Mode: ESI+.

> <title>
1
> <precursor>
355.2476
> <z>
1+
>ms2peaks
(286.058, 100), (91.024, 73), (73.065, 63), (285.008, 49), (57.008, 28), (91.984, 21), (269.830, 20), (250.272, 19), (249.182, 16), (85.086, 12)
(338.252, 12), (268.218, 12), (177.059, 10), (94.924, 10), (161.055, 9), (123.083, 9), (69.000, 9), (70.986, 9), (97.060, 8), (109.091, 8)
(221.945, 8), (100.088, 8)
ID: Unassigned. tR 40.1 min.

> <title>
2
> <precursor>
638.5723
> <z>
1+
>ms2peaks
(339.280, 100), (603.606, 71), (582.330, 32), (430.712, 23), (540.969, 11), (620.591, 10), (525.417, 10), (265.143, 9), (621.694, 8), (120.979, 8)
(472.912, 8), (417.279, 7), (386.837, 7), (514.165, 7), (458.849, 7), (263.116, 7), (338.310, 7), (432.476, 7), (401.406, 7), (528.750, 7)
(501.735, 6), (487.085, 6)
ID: Best ion formula, uncertain: C39H76NO5+. tR 40.1 min.

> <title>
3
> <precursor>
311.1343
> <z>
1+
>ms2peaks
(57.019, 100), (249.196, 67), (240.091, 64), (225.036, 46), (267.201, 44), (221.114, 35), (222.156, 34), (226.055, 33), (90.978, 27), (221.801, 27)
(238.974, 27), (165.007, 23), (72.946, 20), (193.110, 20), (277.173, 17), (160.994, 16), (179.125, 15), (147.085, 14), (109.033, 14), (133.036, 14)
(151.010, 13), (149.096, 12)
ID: Reads as siloxane background ion. This scan alone may not settle the call. Estimated probability 0.93. tR 40.1 min.

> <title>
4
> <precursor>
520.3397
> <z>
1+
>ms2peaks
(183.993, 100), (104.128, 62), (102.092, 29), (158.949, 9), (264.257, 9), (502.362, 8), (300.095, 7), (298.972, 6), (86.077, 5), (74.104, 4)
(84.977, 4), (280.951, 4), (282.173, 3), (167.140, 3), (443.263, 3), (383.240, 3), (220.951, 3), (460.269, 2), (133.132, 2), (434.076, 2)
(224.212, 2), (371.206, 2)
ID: Composition C26H51NO7P+; not identified further. This scan alone may not settle the call. tR 40.1 min.

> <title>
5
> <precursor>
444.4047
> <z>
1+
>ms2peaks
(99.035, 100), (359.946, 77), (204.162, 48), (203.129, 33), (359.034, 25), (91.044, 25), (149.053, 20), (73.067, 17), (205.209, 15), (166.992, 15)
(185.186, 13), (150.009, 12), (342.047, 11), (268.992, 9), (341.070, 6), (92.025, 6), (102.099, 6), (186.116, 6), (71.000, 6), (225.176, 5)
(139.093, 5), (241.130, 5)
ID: Best ion formula, uncertain: C26H54NO4+. Some main peaks are unassigned, so the spectrum may be mixed. tR 40.1 min.

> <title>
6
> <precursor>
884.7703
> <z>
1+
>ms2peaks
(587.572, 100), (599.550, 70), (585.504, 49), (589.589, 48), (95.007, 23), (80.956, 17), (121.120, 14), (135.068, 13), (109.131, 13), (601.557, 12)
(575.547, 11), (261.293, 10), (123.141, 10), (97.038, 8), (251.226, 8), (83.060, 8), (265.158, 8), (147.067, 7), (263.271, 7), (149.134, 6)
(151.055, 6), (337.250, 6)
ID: Composition C56H102NO6+; not identified further. tR 40.1 min.

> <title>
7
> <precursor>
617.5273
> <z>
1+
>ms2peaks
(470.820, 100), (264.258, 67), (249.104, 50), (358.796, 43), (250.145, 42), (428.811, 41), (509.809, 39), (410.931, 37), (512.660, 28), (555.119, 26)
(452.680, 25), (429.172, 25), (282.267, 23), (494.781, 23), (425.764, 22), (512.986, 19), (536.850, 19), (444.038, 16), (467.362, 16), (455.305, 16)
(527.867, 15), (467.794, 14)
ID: Best ion formula, uncertain: C41H70NaO2+. Another ion of the same compound would help confirm this. Some main peaks are unassigned, so the spectrum may be mixed. tR 40.1 min.

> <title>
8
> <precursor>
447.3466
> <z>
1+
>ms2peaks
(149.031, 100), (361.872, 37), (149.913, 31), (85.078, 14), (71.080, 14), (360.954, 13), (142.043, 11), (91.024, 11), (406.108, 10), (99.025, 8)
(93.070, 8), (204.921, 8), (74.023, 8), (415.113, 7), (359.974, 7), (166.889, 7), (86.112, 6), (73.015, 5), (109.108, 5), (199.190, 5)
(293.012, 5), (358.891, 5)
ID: Best ion formula, uncertain: C28H47O4+. Some main peaks are unassigned, so the spectrum may be mixed. tR 40.1 min.

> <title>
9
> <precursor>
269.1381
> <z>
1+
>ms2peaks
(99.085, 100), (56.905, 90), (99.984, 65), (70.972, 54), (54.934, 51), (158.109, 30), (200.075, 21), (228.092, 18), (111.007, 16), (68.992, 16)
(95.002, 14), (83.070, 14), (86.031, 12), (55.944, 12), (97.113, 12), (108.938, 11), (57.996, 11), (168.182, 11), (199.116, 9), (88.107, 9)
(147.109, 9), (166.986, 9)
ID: No confident match or formula. tR 40.1 min.

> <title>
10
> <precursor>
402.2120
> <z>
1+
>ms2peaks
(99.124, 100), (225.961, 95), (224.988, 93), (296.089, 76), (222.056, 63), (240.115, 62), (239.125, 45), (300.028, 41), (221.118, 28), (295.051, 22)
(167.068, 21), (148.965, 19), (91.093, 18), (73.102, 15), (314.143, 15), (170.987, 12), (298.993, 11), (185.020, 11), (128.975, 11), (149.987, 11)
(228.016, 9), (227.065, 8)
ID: Reads as siloxane background ion. This scan alone may not settle the call. Estimated probability 0.93. tR 40.1 min.

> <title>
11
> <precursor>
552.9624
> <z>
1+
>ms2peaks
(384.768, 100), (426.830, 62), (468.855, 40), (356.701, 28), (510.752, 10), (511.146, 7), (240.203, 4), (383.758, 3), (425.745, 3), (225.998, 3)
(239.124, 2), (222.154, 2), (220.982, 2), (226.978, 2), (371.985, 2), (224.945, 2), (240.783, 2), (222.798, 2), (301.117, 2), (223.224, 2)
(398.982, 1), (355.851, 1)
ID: Reads as inorganic or metal-containing ion. This scan alone may not settle the call. Estimated probability 0.78. tR 40.1 min.

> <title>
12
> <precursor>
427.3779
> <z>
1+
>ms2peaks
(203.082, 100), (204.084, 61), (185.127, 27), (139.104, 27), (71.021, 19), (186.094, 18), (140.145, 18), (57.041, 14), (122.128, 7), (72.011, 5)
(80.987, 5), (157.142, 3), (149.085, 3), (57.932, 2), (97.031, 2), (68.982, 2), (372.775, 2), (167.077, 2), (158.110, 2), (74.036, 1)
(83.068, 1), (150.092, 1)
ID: Composition C26H51O4+; not identified further. This scan alone may not settle the call. Some main peaks are unassigned, so the spectrum may be mixed. tR 40.1 min.

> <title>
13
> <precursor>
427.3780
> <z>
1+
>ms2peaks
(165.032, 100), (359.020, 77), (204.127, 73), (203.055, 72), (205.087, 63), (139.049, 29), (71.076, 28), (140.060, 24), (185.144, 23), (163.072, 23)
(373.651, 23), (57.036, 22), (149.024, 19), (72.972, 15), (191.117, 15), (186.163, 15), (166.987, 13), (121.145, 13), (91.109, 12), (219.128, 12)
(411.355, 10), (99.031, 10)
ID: Composition C26H51O4+; not identified further. This scan alone may not settle the call. Some main peaks are unassigned, so the spectrum may be mixed. tR 40.2 min.

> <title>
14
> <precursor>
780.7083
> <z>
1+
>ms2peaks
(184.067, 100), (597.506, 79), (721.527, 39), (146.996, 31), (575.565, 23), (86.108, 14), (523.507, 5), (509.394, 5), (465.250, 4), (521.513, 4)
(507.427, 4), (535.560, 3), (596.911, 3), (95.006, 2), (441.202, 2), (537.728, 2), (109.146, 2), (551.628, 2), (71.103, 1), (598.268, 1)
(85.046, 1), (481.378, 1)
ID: Best ion formula, uncertain: C48H94NO6+. Some main peaks are unassigned, so the spectrum may be mixed. tR 40.1 min.

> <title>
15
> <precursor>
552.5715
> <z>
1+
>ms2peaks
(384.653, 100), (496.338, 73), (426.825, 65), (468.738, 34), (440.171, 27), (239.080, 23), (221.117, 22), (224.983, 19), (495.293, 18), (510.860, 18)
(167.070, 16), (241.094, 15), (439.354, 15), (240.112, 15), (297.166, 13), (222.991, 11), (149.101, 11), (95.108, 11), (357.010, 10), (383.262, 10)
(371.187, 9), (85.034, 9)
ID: Not annotated. tR 40.1 min.

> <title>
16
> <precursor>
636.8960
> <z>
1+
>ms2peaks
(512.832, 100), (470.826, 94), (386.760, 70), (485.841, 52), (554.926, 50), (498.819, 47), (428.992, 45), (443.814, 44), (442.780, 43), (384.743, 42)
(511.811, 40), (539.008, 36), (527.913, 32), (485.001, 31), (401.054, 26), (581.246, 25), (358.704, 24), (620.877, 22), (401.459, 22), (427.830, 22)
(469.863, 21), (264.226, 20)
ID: Reads as inorganic or metal-containing ion. Estimated probability 0.65. tR 40.1 min.

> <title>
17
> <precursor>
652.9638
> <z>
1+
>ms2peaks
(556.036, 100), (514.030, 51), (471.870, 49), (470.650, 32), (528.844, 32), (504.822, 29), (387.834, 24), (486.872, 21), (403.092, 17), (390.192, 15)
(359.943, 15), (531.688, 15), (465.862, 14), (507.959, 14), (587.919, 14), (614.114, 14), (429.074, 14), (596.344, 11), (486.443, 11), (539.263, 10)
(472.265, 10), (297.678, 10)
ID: Reads as inorganic or metal-containing ion. Estimated probability 0.65. tR 40.1 min.

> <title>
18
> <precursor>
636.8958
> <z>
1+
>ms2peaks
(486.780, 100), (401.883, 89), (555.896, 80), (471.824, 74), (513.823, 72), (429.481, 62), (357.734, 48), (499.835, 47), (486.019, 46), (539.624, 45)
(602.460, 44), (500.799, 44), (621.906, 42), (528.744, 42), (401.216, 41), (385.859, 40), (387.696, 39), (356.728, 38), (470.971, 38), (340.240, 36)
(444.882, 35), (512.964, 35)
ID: Reads as inorganic or metal-containing ion. Estimated probability 0.65. tR 40.1 min.

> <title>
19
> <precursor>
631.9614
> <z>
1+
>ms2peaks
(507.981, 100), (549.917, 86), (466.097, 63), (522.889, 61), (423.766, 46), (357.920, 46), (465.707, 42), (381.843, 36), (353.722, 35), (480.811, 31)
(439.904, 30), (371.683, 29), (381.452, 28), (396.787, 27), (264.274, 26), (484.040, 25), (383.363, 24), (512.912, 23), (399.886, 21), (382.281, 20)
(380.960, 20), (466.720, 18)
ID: Reads as inorganic or metal-containing ion. Estimated probability 0.65. tR 40.1 min.

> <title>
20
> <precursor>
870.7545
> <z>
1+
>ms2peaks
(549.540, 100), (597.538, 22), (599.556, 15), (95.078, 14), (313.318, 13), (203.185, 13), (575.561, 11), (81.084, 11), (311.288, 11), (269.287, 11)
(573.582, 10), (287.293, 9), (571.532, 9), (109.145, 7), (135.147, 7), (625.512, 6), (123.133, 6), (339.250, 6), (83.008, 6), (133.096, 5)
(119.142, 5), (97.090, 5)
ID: Composition C55H100NO6+; not identified further. tR 40.1 min.

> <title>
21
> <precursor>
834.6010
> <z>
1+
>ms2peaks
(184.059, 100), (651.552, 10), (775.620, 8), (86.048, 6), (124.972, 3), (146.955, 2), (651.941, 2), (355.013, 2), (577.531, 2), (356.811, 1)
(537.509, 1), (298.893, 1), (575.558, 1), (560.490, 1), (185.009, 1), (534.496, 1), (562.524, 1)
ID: Tentatively the lipid PC 40:6 (C48H84NO8P, [M+H]+). Estimated probability 0.63. tR 40.1 min.
Peak formulas, by exact mass: m/z 184.059 C8H10NO4+

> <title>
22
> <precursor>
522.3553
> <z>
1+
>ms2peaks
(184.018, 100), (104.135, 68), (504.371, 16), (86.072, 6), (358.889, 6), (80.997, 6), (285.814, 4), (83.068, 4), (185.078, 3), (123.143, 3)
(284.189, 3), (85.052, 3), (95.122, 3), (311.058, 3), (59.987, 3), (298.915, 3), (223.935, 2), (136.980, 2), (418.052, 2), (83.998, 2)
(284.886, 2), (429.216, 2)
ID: Best ion formula, uncertain: C26H53NO7P+. This scan alone may not settle the call. Some main peaks are unassigned, so the spectrum may be mixed. tR 40.1 min.

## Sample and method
Organism: Homo sapiens
Acquired on: Orbitrap Eclipse
Preparation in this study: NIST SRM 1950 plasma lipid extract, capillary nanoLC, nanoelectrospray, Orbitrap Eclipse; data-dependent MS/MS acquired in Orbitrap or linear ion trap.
Method: MS/MS in quadrupole linear ion trap
Material: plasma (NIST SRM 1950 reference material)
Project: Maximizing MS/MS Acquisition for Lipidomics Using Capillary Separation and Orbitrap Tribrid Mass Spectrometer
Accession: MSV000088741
